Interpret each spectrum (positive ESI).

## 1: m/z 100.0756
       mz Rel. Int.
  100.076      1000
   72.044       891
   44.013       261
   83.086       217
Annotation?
C5H10NO+; most likely C5H9NO as [M+H]+. No structure assigned. (p = 0.88).
Peak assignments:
  m/z 44.013 CH2NO+ loss of C4H8
  m/z 72.044 C3H6NO+ loss of C2H4
  m/z 100.076 precursor

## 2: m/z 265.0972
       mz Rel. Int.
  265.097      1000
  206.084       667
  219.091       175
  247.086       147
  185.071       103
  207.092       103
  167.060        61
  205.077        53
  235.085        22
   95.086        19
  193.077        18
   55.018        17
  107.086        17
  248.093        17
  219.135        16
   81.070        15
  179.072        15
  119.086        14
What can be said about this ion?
Likely Perlolyrine, OCc1ccc(-c2nccc3c2[nH]c2ccccc23)o1 (C16H12N2O2, [M+H]+). (p = 0.73).
Chance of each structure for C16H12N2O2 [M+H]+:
  Perlolyrine, OCc1ccc(-c2nccc3c2[nH]c2ccccc23)o1, p=0.73
  none of these, p=0.27
Peak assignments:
  m/z 167.060 C11H7N2+ from *c1nccc2c1[nH]c1ccccc12
  m/z 185.071 C11H9N2O+ loss of C5H4O
  m/z 205.077 C14H9N2+ loss of C2H4O2
  m/z 206.084 C14H10N2+•
  m/z 207.092 C14H11N2+ loss of C2H2O2
  m/z 219.091 C15H11N2+ loss of CH2O2
  m/z 247.086 C16H11N2O+ loss of H2O
  m/z 265.097 precursor

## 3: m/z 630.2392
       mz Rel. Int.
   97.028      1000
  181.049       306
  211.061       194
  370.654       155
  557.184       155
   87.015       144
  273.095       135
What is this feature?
C28H40NO15+; most likely C28H36O15 as [M+NH4]+. No structure assigned. Likely class: Tannins. (p = 0.87).
Chance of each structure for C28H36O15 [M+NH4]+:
  COc1cc(C(=O)OCC2(O)COC(OC3C(OCCc4ccc(O)cc4)OC(CO)C(O)C3O)C2O)cc(OC)c1O, p=0.16
  Eryciboside h, COc1cc(C(=O)OCC2(O)COC(OCC3OC(OCCc4ccc(O)cc4)C(O)C(O)C3O)C2O)cc(OC)c1O, p=0.10
  none of these, p=0.74
Peak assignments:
  m/z 97.028 C5H5O2+
  m/z 181.049 C9H9O4+
  m/z 211.061 C10H11O5+

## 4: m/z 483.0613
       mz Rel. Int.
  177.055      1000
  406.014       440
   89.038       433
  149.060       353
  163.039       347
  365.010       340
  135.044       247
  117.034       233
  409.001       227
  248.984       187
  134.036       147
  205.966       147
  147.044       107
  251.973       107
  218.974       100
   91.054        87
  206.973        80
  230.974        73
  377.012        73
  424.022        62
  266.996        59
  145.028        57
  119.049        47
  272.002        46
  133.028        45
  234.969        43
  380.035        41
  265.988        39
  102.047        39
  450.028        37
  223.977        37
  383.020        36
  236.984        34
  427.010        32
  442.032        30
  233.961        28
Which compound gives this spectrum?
Reads as calcium adduct ion (CaC17H21N3O9S+). (p = 0.58).

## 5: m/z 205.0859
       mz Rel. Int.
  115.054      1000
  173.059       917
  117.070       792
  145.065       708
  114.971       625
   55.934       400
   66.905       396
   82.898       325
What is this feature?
C12H13O3+; most likely C12H12O3 as [M+H]+. No structure assigned. (p = 0.81).
Chance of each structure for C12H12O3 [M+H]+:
  methyl 1-oxo-3,4-dihydro-2H-naphthalene-2-carboxylate, COC(=O)C1CCc2ccccc2C1=O, p=0.10
  7-formyl-3-methoxy-5-methylindanone, COC1CC(=O)c2c(C=O)cc(C)cc21, p=0.05
  none of these, p=0.85
Peak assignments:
  m/z 115.054 C9H7+ loss of C3H6O3
  m/z 117.070 C9H9+ loss of C3H4O3
  m/z 145.065 C10H9O+ loss of C2H4O2
  m/z 173.059 C11H9O2+ loss of CH4O

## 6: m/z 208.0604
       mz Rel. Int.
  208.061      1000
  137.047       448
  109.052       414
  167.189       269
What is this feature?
C10H10NO4+; most likely C10H9NO4 as [M+H]+. No structure assigned. (p = 0.71).
Peak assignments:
  m/z 109.052 C6H7NO+•
  m/z 137.047 C7H7NO2+•
  m/z 208.061 precursor

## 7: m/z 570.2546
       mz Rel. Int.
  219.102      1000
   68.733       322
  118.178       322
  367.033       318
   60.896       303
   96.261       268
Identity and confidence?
Best ion formula, uncertain: C27H40NO12+. Much of the strong signal is not assigned to this ion.

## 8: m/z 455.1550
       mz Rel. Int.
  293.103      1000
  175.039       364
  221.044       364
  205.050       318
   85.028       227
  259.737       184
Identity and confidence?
Composition C21H27O11+; not identified further. (p = 0.96).
Chance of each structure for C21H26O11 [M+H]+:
  prim-O-Glucosylangelicain, CC(C)(O)C1Cc2c(cc3oc(COC4OC(CO)C(O)C(O)C4O)cc(=O)c3c2O)O1, p=0.22
  none of these, p=0.78
Peak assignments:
  m/z 85.028 C4H5O2+
  m/z 175.039 C10H7O3+
  m/z 205.050 C11H9O4+
  m/z 221.044 C11H9O5+

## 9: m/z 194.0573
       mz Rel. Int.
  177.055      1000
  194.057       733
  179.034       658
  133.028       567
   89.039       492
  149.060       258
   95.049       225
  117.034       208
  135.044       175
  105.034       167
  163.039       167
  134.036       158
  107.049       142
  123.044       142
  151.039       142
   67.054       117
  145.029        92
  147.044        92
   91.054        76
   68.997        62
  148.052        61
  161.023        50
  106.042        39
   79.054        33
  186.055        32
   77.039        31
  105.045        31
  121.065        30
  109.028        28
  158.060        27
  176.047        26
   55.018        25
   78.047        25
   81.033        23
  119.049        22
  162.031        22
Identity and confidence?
Reads as calcium adduct ion (CaC4H14N2O4+). (p = 0.56).

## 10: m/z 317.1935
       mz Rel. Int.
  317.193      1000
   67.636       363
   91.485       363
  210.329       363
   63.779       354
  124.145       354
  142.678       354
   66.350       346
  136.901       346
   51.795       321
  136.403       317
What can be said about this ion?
Best ion formula, uncertain: C14H30NaO6+. Another ion of the same compound would help confirm this. Much of the strong signal is not assigned to this ion.

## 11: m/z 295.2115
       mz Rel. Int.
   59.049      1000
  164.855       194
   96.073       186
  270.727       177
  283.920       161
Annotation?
Best ion formula, uncertain: C14H31O6+. (p = 0.81).
Peak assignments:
  m/z 59.049 C3H7O+

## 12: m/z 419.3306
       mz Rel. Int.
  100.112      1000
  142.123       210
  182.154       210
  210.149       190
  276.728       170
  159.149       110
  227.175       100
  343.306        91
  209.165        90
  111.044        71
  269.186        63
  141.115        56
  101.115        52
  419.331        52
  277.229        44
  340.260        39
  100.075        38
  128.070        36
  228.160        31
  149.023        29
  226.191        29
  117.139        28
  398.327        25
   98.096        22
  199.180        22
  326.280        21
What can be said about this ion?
Low-mass fragments fit 159.149 C8H19N2O+, 142.123 C8H16NO+, 111.044 C6H7O2+, 100.112 C6H14N+. No confident formula. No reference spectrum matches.

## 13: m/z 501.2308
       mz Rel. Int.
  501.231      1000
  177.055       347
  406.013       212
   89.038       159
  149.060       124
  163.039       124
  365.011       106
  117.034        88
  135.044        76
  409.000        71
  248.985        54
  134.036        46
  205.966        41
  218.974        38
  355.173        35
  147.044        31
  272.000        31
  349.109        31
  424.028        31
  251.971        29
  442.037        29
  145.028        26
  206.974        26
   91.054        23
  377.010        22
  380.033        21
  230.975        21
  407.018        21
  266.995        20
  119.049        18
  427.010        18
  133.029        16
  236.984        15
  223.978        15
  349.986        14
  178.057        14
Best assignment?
Low-mass fragments fit 91.054 C7H7+, 89.038 C7H5+. No confident formula. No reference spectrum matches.

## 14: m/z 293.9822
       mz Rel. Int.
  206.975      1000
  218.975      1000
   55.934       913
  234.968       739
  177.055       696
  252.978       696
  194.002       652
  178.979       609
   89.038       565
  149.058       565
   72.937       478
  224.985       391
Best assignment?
Reads as inorganic or metal-containing ion. (p = 0.65).

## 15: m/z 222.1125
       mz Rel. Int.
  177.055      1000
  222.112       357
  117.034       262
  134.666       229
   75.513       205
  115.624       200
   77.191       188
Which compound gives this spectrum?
Composition C12H16NO3+; not identified further. This scan alone may not settle the call. (p = 0.97).
Peak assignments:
  m/z 117.034 C8H5O+
  m/z 177.055 C10H9O3+ loss of C2H7N
  m/z 222.112 precursor

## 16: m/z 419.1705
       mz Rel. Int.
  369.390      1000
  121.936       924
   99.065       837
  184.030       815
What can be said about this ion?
Best ion formula, uncertain: C22H27O8+. Another ion of the same compound would help confirm this. Much of the strong signal is not assigned to this ion.
